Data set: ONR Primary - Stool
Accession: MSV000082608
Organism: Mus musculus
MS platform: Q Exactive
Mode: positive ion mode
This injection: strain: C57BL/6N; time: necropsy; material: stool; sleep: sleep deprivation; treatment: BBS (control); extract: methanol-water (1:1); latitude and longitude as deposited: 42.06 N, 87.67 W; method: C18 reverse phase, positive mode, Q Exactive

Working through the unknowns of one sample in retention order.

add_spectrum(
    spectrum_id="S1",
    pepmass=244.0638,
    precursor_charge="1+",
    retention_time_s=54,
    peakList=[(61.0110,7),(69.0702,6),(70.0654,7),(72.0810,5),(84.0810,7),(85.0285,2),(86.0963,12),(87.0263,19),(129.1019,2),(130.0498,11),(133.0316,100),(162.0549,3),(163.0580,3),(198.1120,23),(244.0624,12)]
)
Ion C10H14NO4S+, likely [M+H]+ of C10H13NO4S; structure open. A better scan would help confirm this.
Peak formulas, by exact mass: m/z 244.0624 C10H14NO4S+ (precursor); m/z 133.0316 C5H9O2S+; m/z 130.0498 C5H8NO3+; m/z 87.0263 C4H7S+; m/z 84.0810 C5H10N+; m/z 72.0810 C4H10N+; m/z 70.0654 C4H8N+; m/z 69.0702 C5H9+; m/z 61.0110 C2H5S+

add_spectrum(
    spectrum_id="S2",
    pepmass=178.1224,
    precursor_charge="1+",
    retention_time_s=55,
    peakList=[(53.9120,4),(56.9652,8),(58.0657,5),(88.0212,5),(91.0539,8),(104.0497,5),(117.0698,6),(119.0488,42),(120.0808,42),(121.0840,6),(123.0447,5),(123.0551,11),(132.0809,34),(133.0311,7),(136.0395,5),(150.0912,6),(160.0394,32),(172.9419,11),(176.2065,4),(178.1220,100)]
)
Ion C11H16NO+, likely [M+H]+ of C11H15NO; structure open.
Peak formulas, by exact mass: m/z 178.1220 C11H16NO+ (precursor); m/z 150.0912 C9H12NO+ loss of C2H4; m/z 132.0809 C9H10N+ loss of C2H6O; m/z 120.0808 C8H10N+ loss of C3H6O; m/z 119.0488 C8H7O+ loss of C3H9N; m/z 117.0698 C9H9+ loss of C2H7NO; m/z 104.0497 C7H6N+ loss of C4H10O; m/z 91.0539 C7H7+ loss of C4H9NO; m/z 58.0657 C3H8N+

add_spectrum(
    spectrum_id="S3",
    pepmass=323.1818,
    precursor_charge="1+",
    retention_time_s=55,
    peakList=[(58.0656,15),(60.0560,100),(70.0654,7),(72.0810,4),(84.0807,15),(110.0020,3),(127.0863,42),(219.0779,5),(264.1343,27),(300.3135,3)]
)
Best ion formula, uncertain: C14H23N6O3+.
Peak formulas, by exact mass: m/z 264.1343 C13H18N3O3+ loss of CH5N3; m/z 127.0863 C6H11N2O+; m/z 84.0807 C5H10N+; m/z 70.0654 C4H8N+; m/z 58.0656 C3H8N+

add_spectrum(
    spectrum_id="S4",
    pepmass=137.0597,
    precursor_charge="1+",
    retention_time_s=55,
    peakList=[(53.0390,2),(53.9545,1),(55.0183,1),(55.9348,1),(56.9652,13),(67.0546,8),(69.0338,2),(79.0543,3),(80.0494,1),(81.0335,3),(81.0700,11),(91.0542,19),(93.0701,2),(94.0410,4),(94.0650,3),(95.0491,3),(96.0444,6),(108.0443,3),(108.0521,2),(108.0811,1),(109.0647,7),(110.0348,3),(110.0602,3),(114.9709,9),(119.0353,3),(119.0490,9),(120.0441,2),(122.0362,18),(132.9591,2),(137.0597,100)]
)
Ion C8H9O2+, likely [M+H]+ of C8H8O2; structure open.
Peak formulas, by exact mass: m/z 137.0597 C8H9O2+ (precursor); m/z 122.0362 C7H6O2+•; m/z 119.0490 C8H7O+ loss of H2O; m/z 109.0647 C7H9O+ loss of CO; m/z 95.0491 C6H7O+ loss of C2H2O; m/z 94.0410 C6H6O+•; m/z 93.0701 C7H9+ loss of CO2; m/z 91.0542 C7H7+ loss of CH2O2; m/z 81.0700 C6H9+ loss of C2O2; m/z 81.0335 C5H5O+ loss of C3H4O; m/z 79.0543 C6H7+ loss of C2H2O2; m/z 69.0338 C4H5O+ loss of C4H4O; m/z 67.0546 C5H7+ loss of C3H2O2; m/z 55.0183 C3H3O+ loss of C5H6O; m/z 53.0390 C4H5+ loss of C4H4O2

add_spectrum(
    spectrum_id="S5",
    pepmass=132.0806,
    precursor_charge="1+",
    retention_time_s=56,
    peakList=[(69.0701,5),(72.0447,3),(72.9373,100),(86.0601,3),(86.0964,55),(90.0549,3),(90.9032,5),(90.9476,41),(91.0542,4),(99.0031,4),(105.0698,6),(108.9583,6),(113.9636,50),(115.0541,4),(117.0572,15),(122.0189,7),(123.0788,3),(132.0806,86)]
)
Best ion formula, uncertain: C9H10N+. Much of the strong signal is not assigned to this ion.

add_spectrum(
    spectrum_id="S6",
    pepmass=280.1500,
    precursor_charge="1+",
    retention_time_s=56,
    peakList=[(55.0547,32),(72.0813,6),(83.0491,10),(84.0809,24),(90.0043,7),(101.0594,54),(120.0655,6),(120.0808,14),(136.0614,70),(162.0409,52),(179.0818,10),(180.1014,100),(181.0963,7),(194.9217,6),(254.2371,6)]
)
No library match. Formula: undetermined. Small ions: 162.0409 C6H4N5O+, 120.0655 C4H10NO3+, 101.0594 C5H9O2+, 84.0809 C5H10N+, 83.0491 C5H7O+, 72.0813 C4H10N+, 55.0547 C4H7+. Commonly read as 84.0809 (lysine or pipecolate immonium), though other structures fit.

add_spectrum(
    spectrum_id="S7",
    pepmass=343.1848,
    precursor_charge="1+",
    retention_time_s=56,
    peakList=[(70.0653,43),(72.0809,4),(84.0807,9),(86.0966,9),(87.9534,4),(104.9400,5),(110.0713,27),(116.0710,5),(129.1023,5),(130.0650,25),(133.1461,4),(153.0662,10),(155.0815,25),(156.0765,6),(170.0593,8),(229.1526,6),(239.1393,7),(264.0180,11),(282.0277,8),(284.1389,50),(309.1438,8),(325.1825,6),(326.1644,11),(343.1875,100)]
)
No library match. Formula: undetermined. Small ions: 156.0765 C6H10N3O2+, 155.0815 C7H11N2O2+, 153.0662 C7H9N2O2+, 130.0650 C9H8N+, 129.1023 C6H13N2O+, 116.0710 C5H10NO2+, 110.0713 C5H8N3+, 86.0966 C5H12N+, 84.0807 C5H10N+, 72.0809 C4H10N+, 70.0653 C4H8N+. Commonly read as 130.0650 (indole methylene), 110.0713 (histidine immonium), 86.0966 (leucine or isoleucine immonium), though other structures fit.

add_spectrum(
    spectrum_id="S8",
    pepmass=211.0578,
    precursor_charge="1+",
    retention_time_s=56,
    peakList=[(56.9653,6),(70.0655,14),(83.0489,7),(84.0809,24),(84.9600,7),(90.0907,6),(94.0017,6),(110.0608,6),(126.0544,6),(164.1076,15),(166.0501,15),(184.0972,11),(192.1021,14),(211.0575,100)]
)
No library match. Formula: undetermined. Small ions: 83.0489 C5H7O+.

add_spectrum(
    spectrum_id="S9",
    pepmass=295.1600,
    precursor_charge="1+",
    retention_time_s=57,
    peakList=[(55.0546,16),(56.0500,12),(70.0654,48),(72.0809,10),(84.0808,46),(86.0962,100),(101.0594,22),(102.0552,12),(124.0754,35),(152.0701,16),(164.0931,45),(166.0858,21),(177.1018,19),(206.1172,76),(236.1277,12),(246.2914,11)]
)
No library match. Formula: undetermined. Small ions: 124.0754 C7H10NO+, 102.0552 C4H8NO2+, 86.0962 C5H12N+, 84.0808 C5H10N+, 72.0809 C4H10N+, 70.0654 C4H8N+, 56.0500 C3H6N+, 55.0546 C4H7+. Commonly read as 86.0962 (leucine or isoleucine immonium), 84.0808 (lysine or pipecolate immonium), 70.0654 (proline immonium), though other structures fit.

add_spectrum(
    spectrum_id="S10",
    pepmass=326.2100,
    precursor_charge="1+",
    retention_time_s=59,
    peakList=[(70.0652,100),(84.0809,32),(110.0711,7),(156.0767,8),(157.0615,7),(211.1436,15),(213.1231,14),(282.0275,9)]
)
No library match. Tentative formulas, best first: C13H32N3O4S+ (73% of fragment height); C21H28NO2+ (45% of fragment height). Top candidate: [M+H]+ of C13H31N3O4S. If C13H32N3O4S+: peaks explained: 211.1436 C11H19N2O2+, 157.0615 C6H9N2O3+, 156.0767 C6H10N3O2+, 110.0711 C5H8N3+, 84.0809 C5H10N+, 70.0652 C4H8N+.

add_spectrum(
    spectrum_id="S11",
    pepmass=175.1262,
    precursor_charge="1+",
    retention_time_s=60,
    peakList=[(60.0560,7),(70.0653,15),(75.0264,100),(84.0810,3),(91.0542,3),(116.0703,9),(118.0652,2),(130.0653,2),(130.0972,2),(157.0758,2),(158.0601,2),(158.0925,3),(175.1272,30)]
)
Best ion formula, uncertain: C8H19N2S+.
Peak formulas, by exact mass: m/z 175.1272 C8H19N2S+ (precursor); m/z 75.0264 C3H7S+; m/z 70.0653 C4H8N+

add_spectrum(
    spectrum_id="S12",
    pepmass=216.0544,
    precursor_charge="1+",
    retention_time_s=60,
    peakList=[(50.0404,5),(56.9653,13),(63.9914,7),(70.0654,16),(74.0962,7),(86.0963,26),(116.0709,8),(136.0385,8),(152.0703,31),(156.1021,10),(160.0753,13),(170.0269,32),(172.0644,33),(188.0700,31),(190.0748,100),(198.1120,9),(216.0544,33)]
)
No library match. Formula: undetermined. Precursor loses CO2 to 172.0644. Small ions: 152.0703 C8H10NO2+, 74.0962 C4H12N+, 70.0654 C4H8N+. Commonly read as 70.0654 (proline immonium), though other structures fit.

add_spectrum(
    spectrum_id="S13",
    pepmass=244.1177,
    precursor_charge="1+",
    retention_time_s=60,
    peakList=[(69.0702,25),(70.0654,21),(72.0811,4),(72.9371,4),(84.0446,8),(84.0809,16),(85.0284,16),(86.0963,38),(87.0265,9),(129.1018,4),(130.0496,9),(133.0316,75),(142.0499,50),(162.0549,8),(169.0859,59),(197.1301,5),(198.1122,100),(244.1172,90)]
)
Best ion formula, uncertain: C11H18NO5+.
Peak formulas, by exact mass: m/z 244.1172 C11H18NO5+ (precursor); m/z 198.1122 C10H16NO3+ loss of CH2O2; m/z 169.0859 C9H13O3+ loss of C2H5NO2; m/z 162.0549 C9H8NO2+ loss of C2H10O3; m/z 142.0499 C6H8NO3+; m/z 130.0496 C5H8NO3+; m/z 86.0963 C5H12N+; m/z 85.0284 C4H5O2+; m/z 84.0809 C5H10N+; m/z 84.0446 C4H6NO+; m/z 72.0811 C4H10N+; m/z 70.0654 C4H8N+; m/z 69.0702 C5H9+

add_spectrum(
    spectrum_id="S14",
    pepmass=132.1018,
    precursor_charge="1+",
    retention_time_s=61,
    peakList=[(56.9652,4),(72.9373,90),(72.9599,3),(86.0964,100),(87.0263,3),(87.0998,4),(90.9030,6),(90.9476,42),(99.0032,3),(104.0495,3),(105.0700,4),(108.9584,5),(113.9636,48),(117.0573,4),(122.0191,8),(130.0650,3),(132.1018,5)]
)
Ion C6H14NO2+, likely [M+H]+ of C6H13NO2; structure open. Much of the strong signal is not assigned to this ion.

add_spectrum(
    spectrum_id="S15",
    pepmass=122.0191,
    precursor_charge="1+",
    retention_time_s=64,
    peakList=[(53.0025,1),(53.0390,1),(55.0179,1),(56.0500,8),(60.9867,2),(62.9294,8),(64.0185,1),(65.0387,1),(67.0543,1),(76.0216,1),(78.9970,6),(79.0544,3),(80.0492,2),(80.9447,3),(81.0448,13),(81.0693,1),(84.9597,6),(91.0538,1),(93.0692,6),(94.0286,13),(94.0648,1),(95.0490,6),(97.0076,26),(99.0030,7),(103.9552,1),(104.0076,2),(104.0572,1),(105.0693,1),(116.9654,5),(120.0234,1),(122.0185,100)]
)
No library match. Formula: undetermined.

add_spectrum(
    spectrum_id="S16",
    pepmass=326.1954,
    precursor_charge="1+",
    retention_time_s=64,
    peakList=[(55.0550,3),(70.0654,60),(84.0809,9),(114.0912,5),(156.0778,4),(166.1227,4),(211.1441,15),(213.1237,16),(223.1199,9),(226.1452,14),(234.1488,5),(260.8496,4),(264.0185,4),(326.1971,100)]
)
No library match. Tentative formulas, best first: C17H28NO5+ (56% of fragment height). Small ions: 166.1227 C10H16NO+, 114.0912 C6H12NO+, 84.0809 C5H10N+, 70.0654 C4H8N+. Commonly read as 70.0654 (proline immonium), though other structures fit.
